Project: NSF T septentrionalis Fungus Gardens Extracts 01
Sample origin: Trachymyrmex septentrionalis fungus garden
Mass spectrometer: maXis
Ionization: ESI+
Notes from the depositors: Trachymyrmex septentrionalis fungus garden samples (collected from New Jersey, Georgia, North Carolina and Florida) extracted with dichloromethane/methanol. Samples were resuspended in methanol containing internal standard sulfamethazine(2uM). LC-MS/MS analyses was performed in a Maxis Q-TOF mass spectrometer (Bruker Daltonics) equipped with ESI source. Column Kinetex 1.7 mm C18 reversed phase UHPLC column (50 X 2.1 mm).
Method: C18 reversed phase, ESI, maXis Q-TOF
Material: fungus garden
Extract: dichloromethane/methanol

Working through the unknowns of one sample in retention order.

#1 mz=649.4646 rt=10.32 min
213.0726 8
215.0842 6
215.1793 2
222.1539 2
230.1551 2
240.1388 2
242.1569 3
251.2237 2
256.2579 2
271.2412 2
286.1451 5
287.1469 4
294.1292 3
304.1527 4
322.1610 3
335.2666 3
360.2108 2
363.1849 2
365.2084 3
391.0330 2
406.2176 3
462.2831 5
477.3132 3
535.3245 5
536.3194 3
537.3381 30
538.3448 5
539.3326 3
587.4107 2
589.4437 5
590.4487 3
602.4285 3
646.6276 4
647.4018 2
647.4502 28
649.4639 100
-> Ion formula probably C36H66NaO8+.
Annotated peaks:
- 213.0726 = C8H14NaO5+
- 215.1793 = C16H23+
- 271.2412 = C20H31+
- 287.1469 = C12H24NaO6+
- 535.3245 = C28H48NaO8+
- 537.3381 = C28H50NaO8+
- 589.4437 = C34H62NaO6+ (C2H4O2 lost)
- 649.4639 = C36H66NaO8+ (precursor)

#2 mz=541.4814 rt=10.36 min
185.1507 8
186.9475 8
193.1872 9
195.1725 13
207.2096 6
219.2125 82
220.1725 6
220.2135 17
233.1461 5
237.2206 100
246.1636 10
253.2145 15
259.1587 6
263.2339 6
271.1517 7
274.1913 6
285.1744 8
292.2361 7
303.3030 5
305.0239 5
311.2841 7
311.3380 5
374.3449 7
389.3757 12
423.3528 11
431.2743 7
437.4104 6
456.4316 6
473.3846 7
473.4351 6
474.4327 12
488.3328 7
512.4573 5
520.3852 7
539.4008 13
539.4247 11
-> Ion formula probably C33H65O5+.

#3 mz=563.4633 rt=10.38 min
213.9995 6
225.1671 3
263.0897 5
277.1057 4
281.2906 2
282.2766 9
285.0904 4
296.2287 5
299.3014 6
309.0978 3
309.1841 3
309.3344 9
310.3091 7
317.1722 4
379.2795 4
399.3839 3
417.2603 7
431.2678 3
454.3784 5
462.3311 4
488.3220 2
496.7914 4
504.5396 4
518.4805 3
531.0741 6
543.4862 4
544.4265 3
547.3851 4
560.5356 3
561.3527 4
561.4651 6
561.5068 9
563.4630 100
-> Ion formula probably C33H64NaO5+. This ion alone may not settle the call.

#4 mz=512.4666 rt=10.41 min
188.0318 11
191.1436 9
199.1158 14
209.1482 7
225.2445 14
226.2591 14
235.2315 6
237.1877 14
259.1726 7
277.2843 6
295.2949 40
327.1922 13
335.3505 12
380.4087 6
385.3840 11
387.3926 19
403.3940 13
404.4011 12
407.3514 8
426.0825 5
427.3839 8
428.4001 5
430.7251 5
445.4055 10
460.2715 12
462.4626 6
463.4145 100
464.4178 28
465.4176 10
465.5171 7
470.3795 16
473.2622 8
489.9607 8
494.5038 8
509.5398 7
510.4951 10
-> Ion formula probably C31H62NO4+.

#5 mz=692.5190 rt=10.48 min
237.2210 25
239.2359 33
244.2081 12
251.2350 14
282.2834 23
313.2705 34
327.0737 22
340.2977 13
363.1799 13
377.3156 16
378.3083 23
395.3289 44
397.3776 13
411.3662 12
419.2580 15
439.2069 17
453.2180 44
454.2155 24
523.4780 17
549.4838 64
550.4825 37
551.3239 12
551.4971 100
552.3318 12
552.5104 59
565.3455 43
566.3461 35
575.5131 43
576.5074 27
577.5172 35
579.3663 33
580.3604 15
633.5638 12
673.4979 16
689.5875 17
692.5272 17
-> Ion formula probably C37H75NO8P+. A better scan would help confirm this.

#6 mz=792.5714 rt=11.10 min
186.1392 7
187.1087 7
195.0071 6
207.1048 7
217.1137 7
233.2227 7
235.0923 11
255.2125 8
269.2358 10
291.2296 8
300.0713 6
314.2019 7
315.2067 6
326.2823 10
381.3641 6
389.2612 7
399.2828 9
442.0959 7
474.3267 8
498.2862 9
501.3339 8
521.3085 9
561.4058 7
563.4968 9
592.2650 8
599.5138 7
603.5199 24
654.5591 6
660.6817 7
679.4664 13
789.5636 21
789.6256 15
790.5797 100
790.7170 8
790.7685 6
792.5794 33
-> Ion formula probably C42H83NO10P+. This ion alone may not settle the call.

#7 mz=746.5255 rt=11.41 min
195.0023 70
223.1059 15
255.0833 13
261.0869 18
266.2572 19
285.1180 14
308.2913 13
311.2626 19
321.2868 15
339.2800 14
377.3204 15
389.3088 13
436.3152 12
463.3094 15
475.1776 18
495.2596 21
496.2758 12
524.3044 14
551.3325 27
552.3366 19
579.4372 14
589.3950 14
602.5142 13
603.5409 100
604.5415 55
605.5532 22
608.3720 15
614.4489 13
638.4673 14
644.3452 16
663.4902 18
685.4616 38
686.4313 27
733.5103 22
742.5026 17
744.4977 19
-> Ion formula probably C47H73NO4P+. This ion alone may not settle the call.

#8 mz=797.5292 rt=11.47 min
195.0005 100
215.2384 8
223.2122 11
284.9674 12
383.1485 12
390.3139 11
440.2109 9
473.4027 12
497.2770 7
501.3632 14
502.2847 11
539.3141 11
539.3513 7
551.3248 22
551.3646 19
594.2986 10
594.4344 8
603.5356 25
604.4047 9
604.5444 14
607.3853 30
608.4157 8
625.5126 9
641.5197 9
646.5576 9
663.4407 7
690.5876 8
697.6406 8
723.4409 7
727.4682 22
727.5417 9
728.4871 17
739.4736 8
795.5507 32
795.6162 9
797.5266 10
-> The ion is C42H79NaO10P+. A better scan would help confirm this.
